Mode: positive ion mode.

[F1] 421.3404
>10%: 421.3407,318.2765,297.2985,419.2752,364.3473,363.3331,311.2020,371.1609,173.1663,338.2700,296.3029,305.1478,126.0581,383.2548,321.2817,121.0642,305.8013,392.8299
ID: Tentative composition C23H46N2NaO3+. This scan alone may not settle the call. It comes off at 5.9 min.

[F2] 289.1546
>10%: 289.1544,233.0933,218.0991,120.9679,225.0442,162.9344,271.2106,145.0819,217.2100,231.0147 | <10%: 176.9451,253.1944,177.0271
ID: Tentative composition C12H27NaO4P+. Another ion of the same compound would help confirm this. It comes off at 5.9 min.

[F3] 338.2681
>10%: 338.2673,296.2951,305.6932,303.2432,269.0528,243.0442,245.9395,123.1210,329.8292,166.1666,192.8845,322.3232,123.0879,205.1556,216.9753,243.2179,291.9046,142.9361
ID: Tentative composition C18H37NNaO3+. Another ion of the same compound would help confirm this. Some main peaks are unassigned, so the spectrum may be mixed. It comes off at 6.0 min.

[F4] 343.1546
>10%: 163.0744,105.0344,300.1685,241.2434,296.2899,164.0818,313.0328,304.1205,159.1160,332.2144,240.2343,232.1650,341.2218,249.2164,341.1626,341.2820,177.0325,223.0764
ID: Tentative composition C20H23O5+. This scan alone may not settle the call. Some main peaks are unassigned, so the spectrum may be mixed. It comes off at 6.1 min.

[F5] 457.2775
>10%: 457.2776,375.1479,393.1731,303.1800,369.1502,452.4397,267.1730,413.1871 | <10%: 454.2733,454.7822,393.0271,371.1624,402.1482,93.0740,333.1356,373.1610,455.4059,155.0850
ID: By mass alone: 155.0850 C12H11+. No confident formula. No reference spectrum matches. It comes off at 6.1 min.

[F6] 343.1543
>10%: 163.0749 [C10H11O2+ (loss of C8H13NaO3)],105.0326 [C7H5O+],164.0790 | <10%: 91.0530 [C7H7+],233.0504,343.1523 [C18H24NaO5+ (precursor)],181.1577 [C12H21O+ (loss of C6H3NaO4)],165.0767,326.2379,105.0509,149.1295,101.8505,265.1361,287.3218,94.0030,104.9712,317.1665,189.1353
ID: Tentative composition C18H24NaO5+. It comes off at 6.2 min.

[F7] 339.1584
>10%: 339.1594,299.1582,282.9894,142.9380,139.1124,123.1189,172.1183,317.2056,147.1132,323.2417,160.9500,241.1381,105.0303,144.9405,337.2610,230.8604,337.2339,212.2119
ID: By mass alone: 172.1183 C6H14N5O+, 139.1124 C9H15O+. No confident formula. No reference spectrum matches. It comes off at 6.2 min.

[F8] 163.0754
>10%: 163.0753 [C10H11O2+ (precursor)],105.0339 [C7H5O+ (loss of C3H6O)],104.9895,107.0455,146.0993,76.9929 | <10%: 107.9074
ID: Tentative composition C10H11O2+. This scan alone may not settle the call. It comes off at 6.2 min.
Possible structures (probability): Allyl benzoate, C=CCOC(=O)c1ccccc1 as [M+H]+, p=27%; Benzoylacetone, CC(=O)CC(=O)c1ccccc1 as [M+H]+, p=8%; 3-hydroxypropyl benzoate, O=C(OCCCO)c1ccccc1 as [M+H-H2O]+, p=4%; something else, p=61%

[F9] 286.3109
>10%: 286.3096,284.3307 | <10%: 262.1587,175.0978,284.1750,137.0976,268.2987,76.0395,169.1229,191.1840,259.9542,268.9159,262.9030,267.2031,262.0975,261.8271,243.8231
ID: Losses from the precursor: H2O to 268.2987. By mass alone: 76.0395 C2H6NO2+. No confident formula. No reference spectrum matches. It comes off at 6.2 min.

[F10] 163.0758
>10%: 163.0749 [C10H11O2+ (precursor)],105.0332 [C7H5O+ (loss of C3H6O)],106.0343,108.0541,106.1461,135.1022,104.9671
ID: Tentative composition C10H11O2+. This scan alone may not settle the call. It comes off at 6.2 min.
Possible structures (probability): Allyl benzoate, C=CCOC(=O)c1ccccc1 as [M+H]+, p=24%; Benzoylacetone, CC(=O)CC(=O)c1ccccc1 as [M+H]+, p=7%; 3-hydroxypropyl benzoate, O=C(OCCCO)c1ccccc1 as [M+H-H2O]+, p=4%; something else, p=65%

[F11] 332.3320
>10%: 332.3317 [C23H42N+ (precursor)],240.2684 [C16H34N+ (loss of C7H8)] | <10%: 91.0531 [C7H7+],241.2730,181.1740,242.2690,232.9960,240.3025,291.2020,200.8459,119.0897,86.9647,270.1439,280.9291,74.9732,92.0537,113.0604,269.1511
ID: Tentatively Benzyl-dimethyl-tetradecylammonium, CCCCCCCCCCCCCC[N+](C)(C)Cc1ccccc1 or a related isomer (C23H42N, [M]+). Likely class: Benzene and substituted derivatives. This scan alone may not settle the call. It comes off at 6.3 min.
Possible structures (probability): Benzyl-dimethyl-tetradecylammonium, CCCCCCCCCCCCCC[N+](C)(C)Cc1ccccc1 as [M]+, p=58%; Piptamine(antibiotic), CCCCCCCCCCCCCCCN(C)Cc1ccccc1 as [M+H]+, p=6%; N-benzylhexadecan-1-amine, CCCCCCCCCCCCCCCCNCc1ccccc1 as [M+H]+, p=5%; something else, p=31%

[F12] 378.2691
>10%: 140.0381 [C3H10NO3S+],378.2697 [C19H40NO4S+ (precursor)],141.0406 | <10%: 339.1655,351.1750,205.0958,318.1660,142.0403,361.2271,96.9882,357.1787,106.9920,265.1716,363.1954,135.0559,336.0893,340.1634,245.0855
ID: Tentative composition C19H40NO4S+. It comes off at 6.3 min.
Possible structures for C19H39NO4S [M+H]+ (probability): 2-[hexadecanoyl(methyl)amino]ethanesulfonic acid, CCCCCCCCCCCCCCCC(=O)N(C)CCS(=O)(=O)O, p=44%; something else, p=56%

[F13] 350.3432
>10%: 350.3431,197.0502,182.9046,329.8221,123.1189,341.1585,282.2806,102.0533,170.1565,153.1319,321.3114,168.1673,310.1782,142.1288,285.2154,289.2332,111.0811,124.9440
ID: Tentative composition C23H44NO+. This scan alone may not settle the call. It comes off at 6.4 min.

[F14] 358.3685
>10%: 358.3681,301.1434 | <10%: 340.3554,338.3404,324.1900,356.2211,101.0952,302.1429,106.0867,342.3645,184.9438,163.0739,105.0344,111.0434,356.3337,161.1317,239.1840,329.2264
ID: Tentative composition C22H48NO2+. This scan alone may not settle the call. It comes off at 6.4 min.

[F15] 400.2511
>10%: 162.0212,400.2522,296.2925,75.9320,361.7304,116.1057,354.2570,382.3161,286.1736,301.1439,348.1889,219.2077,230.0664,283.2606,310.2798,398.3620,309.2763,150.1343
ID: Tentative composition C19H39NNaO4S+. This scan alone may not settle the call. It comes off at 6.4 min.

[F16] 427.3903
>10%: 324.3262 [C21H42NO+ (loss of C4H9NO2)],427.3890 [C25H51N2O3+ (precursor)],325.3283 | <10%: 379.1807,326.3320,310.3143
ID: Tentatively carboxymethyl-dimethyl-[3-(octadecanoylamino)propyl]azanium, CCCCCCCCCCCCCCCCCC(=O)NCCC[N+](C)(C)CC(=O)[O-] or a related isomer (C25H50N2O3, [M+H]+). It comes off at 6.4 min.
Possible structures for C25H50N2O3 [M+H]+ (probability): carboxymethyl-dimethyl-[3-(octadecanoylamino)propyl]azanium, CCCCCCCCCCCCCCCCCC(=O)NCCC[N+](C)(C)CC(=O)[O-], p=69%; CC(C)CCCCCCCCCCCCCCC(=O)NCCC[N+](C)(C)CC(=O)[O-], p=6%; something else, p=25%

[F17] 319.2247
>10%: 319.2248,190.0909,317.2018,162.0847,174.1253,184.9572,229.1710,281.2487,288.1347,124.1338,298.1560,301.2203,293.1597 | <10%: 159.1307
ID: Tentative composition C18H32NaO3+. Another ion of the same compound would help confirm this. Some main peaks are unassigned, so the spectrum may be mixed. It comes off at 6.5 min.

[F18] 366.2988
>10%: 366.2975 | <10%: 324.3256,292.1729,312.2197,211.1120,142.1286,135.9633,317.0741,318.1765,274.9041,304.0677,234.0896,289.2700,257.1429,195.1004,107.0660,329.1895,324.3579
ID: Tentative composition C20H41NNaO3+. Another ion of the same compound would help confirm this. It comes off at 6.5 min.

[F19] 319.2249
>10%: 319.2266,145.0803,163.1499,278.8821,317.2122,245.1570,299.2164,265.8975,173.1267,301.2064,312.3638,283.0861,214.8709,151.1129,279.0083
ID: Tentative composition C18H32NaO3+. Another ion of the same compound would help confirm this. Some main peaks are unassigned, so the spectrum may be mixed. It comes off at 6.5 min.

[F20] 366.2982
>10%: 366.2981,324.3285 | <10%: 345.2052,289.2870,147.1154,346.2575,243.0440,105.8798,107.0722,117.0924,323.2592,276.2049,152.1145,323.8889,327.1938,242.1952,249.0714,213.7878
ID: Tentative composition C20H41NNaO3+. Another ion of the same compound would help confirm this. It comes off at 6.5 min.

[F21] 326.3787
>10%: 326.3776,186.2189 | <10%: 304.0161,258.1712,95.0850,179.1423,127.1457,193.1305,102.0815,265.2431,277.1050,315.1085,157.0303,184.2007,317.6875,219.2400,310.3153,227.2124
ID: Tentative composition C22H48N+. This scan alone may not settle the call. It comes off at 6.6 min.

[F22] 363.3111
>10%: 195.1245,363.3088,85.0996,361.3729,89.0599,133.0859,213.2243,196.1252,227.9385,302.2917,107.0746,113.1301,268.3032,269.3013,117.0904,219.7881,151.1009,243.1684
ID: Tentative composition C20H43O5+. This scan alone may not settle the call. Some main peaks are unassigned, so the spectrum may be mixed. It comes off at 6.8 min.

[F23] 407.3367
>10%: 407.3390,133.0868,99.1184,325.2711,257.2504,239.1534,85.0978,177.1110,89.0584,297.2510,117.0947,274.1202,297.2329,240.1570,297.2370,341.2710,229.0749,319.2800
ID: By mass alone: 133.0868 C6H13O3+. Commonly read as 133.0868 (polyethylene glycol unit), though other structures fit. No confident formula. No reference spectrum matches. It comes off at 6.8 min.

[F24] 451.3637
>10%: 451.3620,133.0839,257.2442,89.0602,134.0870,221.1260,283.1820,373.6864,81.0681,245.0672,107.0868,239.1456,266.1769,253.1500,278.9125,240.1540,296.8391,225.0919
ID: Tentative composition C24H51O7+. This scan alone may not settle the call. Some main peaks are unassigned, so the spectrum may be mixed. It comes off at 6.8 min.

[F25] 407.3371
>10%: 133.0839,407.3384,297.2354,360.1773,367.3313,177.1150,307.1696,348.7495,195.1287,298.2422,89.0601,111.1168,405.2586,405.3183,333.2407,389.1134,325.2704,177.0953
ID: Tentative composition C22H47O6+. This scan alone may not settle the call. Some main peaks are unassigned, so the spectrum may be mixed. It comes off at 6.8 min.

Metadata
Organism: Homo sapiens
Acquired on: maXis
Study design: Skin molecules were sampled by swabbing the hands of volunteers and their mobile phones to test whether traces of a person can be detected on objects. Runs cover several hand samples per volunteer plus one phone sample.
Material: hand skin swab
Extract: ethanol-water (1:1)
Method: C18 reverse phase, ESI positive, maXis
Clinical group: healthy
Title: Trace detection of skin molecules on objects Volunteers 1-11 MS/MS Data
Keywords: proteomics
MassIVE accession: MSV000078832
